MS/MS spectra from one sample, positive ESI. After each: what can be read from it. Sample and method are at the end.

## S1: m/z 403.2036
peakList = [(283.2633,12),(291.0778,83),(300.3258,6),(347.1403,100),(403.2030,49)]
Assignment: Best ion formula, uncertain: C23H32O4P+. Retention time: 26.5 min.
Annotated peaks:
  403.2030: C23H32O4P+ (precursor)
  347.1403: C19H24O4P+ (loss of C4H8)
  291.0778: C15H16O4P+ (loss of C8H16)
Possible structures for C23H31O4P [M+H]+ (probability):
  Cc1cc2c(c(C(C)(C)C)c1)OP(=O)(O)Oc1c(cc(C)cc1C(C)(C)C)C2 16%
  other 84%

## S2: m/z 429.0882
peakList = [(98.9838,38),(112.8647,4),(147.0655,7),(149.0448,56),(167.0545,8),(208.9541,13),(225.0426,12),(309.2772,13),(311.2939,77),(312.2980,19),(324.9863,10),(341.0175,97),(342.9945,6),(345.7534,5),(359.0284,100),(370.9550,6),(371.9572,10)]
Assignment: Likely siloxane background ion. Retention time: 26.8 min.

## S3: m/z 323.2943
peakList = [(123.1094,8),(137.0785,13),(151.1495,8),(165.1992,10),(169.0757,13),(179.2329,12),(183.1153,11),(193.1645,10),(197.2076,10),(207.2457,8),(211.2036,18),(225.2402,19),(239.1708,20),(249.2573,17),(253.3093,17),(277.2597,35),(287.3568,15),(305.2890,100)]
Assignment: Best ion formula, uncertain: C21H39O2+. Some main peaks are unassigned, so the spectrum may be mixed. Retention time: 27.0 min.

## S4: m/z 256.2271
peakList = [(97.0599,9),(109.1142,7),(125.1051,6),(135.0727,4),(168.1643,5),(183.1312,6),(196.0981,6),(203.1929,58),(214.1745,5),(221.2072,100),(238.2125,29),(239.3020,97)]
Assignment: Best ion formula, uncertain: C15H30NO2+. Some main peaks are unassigned, so the spectrum may be mixed. Retention time: 27.1 min.

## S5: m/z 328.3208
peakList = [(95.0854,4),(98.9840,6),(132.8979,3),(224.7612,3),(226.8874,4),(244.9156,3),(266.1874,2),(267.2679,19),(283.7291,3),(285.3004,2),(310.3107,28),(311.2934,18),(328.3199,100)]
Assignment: Tentatively NAE 18:0, CCCCCCCCCCCCCCCCCC(=O)NCCO or a related isomer (C20H41NO2, [M+H]+). Retention time: 27.1 min.
Annotated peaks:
  328.3199: C20H42NO2+ (precursor)
  311.2934: C20H39O2+ (loss of NH3)
  310.3107: C20H40NO+ (loss of H2O)
  267.2679: C18H35O+ (loss of C2H7NO)
  95.0854: C7H11+
Possible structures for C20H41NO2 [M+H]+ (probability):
  NAE 18:0, CCCCCCCCCCCCCCCCCC(=O)NCCO 39%
  other 61%

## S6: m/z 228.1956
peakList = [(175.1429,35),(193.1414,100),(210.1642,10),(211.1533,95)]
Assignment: The ion is C13H26NO2+. This scan alone may not settle the call. Some main peaks are unassigned, so the spectrum may be mixed. Retention time: 27.2 min.

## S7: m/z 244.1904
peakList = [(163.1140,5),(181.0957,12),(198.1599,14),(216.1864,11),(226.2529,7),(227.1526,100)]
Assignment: Best ion formula, uncertain: C13H26NO3+. This scan alone may not settle the call. Retention time: 27.2 min.

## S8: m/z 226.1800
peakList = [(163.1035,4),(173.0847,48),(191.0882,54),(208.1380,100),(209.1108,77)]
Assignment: The ion is C13H24NO2+. This scan alone may not settle the call. Some main peaks are unassigned, so the spectrum may be mixed. Retention time: 27.2 min.

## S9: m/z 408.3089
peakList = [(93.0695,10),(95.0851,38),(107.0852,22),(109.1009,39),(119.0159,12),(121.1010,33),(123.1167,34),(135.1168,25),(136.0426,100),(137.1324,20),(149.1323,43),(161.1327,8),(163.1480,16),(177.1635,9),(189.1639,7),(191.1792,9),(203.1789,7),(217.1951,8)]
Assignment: Fragments with one fitting formula: 163.1480 C12H19+, 161.1327 C12H17+, 149.1323 C11H17+, 137.1324 C10H17+, 135.1168 C10H15+, 123.1167 C9H15+, 121.1010 C9H13+, 109.1009 C8H13+, 107.0852 C8H11+, 95.0851 C7H11+, 93.0695 C7H9+. Formula: undetermined. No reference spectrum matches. Retention time: 27.3 min.

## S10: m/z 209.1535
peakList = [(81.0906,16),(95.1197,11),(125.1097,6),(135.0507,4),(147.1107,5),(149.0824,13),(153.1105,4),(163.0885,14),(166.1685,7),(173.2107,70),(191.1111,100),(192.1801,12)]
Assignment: The ion is C13H21O2+. This scan alone may not settle the call. Some main peaks are unassigned, so the spectrum may be mixed. Retention time: 27.4 min.

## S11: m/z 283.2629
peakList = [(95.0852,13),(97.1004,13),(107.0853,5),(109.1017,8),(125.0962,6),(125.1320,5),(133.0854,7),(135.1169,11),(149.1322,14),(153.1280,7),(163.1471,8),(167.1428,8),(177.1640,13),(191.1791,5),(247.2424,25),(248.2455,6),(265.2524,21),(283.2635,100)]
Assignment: Likely formula C18H34O2 ([M+H]+, ion C18H35O2+). Retention time: 27.6 min.
Annotated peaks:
  283.2635: C18H35O2+ (precursor)
  265.2524: C18H33O+ (loss of H2O)
  247.2424: C18H31+ (loss of 2 H2O)
  167.1428: C11H19O+ (loss of C7H16O)
  153.1280: C10H17O+ (loss of C8H18O)
  149.1322: C11H17+ (loss of C7H18O2)
  135.1169: C10H15+ (loss of C8H20O2)
  125.1320: C9H17+ (loss of C9H18O2)
  125.0962: C8H13O+ (loss of C10H22O)
  109.1017: C8H13+ (loss of C10H22O2)
  107.0853: C8H11+ (loss of C10H24O2)
  97.1004: C7H13+ (loss of C11H22O2)
  95.0852: C7H11+ (loss of C11H24O2)

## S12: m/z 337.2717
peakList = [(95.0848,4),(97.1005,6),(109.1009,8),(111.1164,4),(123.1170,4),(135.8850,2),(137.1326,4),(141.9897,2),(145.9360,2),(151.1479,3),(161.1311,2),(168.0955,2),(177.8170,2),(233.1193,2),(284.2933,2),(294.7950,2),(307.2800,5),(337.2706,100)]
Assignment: Fragments with one fitting formula: 151.1479 C11H19+, 137.1326 C10H17+, 123.1170 C9H15+, 111.1164 C8H15+, 109.1009 C8H13+, 97.1005 C7H13+, 95.0848 C7H11+. Formula: undetermined. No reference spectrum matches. Retention time: 27.8 min.

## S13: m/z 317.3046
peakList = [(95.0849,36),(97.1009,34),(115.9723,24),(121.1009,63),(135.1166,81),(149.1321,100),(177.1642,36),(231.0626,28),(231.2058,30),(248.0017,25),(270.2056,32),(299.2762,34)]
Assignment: Best ion formula, uncertain: C19H41O3+. Retention time: 27.9 min.
Annotated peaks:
  149.1321: C11H17+ (loss of C8H24O3)
  135.1166: C10H15+ (loss of C9H26O3)
  121.1009: C9H13+ (loss of C10H28O3)
  97.1009: C7H13+
  95.0849: C7H11+

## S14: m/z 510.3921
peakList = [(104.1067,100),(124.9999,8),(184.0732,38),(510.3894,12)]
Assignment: Likely the lipid LPC O-18:0 (C26H56NO6P, [M+H]+). Retention time: 28.0 min.
Annotated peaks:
  510.3894: C26H57NO6P+ (precursor)
  184.0732: C5H15NO4P+
  124.9999: C2H6O4P+
  104.1067: C5H14NO+

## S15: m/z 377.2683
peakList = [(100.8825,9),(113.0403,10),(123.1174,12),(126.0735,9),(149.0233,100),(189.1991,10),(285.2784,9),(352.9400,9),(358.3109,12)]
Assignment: Tentative formulas, best first: C23H37O4+ (score 0.68, explains 47%). Assuming C23H37O4+: main product ions: 149.0233 C8H5O3+, 123.1174 C9H15+. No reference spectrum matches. Retention time: 28.3 min.

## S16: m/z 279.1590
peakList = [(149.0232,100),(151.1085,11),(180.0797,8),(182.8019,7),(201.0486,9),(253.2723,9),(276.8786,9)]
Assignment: Tentatively Dibutyl phthalate, CCCCOC(=O)c1ccccc1C(=O)OCCCC or a related isomer (C16H22O4, [M+H]+). Retention time: 28.7 min.
Annotated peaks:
  149.0232: C8H5O3+ (loss of C8H18O)
Possible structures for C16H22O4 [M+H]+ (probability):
  Dibutyl phthalate, CCCCOC(=O)c1ccccc1C(=O)OCCCC 52%
  Diisobutyl phthalate, CC(C)COC(=O)c1ccccc1C(=O)OCC(C)C 6%
  Octyl hydrogen phthalate, CCCCCCCCOC(=O)c1ccccc1C(=O)O 4%
  other 38%

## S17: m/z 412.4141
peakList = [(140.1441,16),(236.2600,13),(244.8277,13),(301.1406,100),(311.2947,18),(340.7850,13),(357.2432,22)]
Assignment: Best ion formula, uncertain: C26H54NO2+. This scan alone may not settle the call. Retention time: 29.1 min.

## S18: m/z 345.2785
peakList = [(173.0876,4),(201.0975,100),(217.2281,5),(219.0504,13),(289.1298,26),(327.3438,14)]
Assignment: The ion is C23H37O2+. This scan alone may not settle the call. Some main peaks are unassigned, so the spectrum may be mixed. Retention time: 29.3 min.

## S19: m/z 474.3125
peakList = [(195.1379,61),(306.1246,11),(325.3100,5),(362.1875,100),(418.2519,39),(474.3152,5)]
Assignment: Tentative formulas, best first: C28H45NO3P+ (score 0.24, explains 74%). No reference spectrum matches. Retention time: 29.4 min.

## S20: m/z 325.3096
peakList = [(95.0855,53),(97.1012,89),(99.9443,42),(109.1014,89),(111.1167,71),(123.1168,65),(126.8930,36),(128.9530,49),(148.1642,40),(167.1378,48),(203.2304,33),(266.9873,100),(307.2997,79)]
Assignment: Best ion formula, uncertain: C21H41O2+. Retention time: 29.5 min.
Annotated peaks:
  307.2997: C21H39O+ (loss of H2O)
  123.1168: C9H15+
  111.1167: C8H15+
  109.1014: C8H13+
  97.1012: C7H13+
  95.0855: C7H11+

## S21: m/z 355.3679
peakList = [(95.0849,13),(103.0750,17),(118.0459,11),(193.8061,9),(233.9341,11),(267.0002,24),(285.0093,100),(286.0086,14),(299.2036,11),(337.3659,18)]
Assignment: Likely siloxane background ion. Retention time: 29.7 min.

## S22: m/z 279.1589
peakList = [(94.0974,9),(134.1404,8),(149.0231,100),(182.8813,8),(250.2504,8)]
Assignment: Likely formula C16H22O4 ([M+H]+, ion C16H23O4+). Retention time: 29.7 min.
Annotated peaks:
  149.0231: C8H5O3+ (loss of C8H18O)
Possible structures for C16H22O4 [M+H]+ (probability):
  Diisobutyl phthalate, CC(C)COC(=O)c1ccccc1C(=O)OCC(C)C 30%
  Dibutyl phthalate, CCCCOC(=O)c1ccccc1C(=O)OCCCC 8%
  Octyl hydrogen phthalate, CCCCCCCCOC(=O)c1ccccc1C(=O)O 7%
  MEHP, CCCCC(CC)COC(=O)c1ccccc1C(=O)O 6%
  other 49%

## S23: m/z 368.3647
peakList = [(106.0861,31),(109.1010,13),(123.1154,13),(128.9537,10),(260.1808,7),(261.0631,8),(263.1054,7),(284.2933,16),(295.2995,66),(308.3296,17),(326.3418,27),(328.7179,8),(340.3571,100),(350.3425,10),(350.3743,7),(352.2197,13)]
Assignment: Fragments with one fitting formula: 109.1010 C8H13+, 106.0861 C4H12NO2+. Formula: undetermined. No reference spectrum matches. Retention time: 29.8 min.

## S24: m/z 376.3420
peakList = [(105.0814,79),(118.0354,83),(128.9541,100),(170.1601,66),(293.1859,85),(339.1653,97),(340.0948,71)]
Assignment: Best ion formula, uncertain: C21H46NO4+. This scan alone may not settle the call. Retention time: 29.9 min.

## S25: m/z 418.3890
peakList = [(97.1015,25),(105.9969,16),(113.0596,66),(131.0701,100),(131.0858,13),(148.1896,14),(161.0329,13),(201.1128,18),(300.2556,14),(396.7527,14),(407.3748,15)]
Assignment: Best ion formula, uncertain: C24H52NO4+. Retention time: 30.0 min.
Annotated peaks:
  131.0858: C10H11+
  131.0701: C6H11O3+
  113.0596: C6H9O2+
  97.1015: C7H13+

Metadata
Organism: Homo sapiens
MS platform: LTQ Orbitrap Velos
Method: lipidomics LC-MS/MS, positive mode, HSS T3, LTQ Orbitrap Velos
Material: primary lung fibroblasts
Treatment: mock infection (no virus)
Time: 24 h
Project: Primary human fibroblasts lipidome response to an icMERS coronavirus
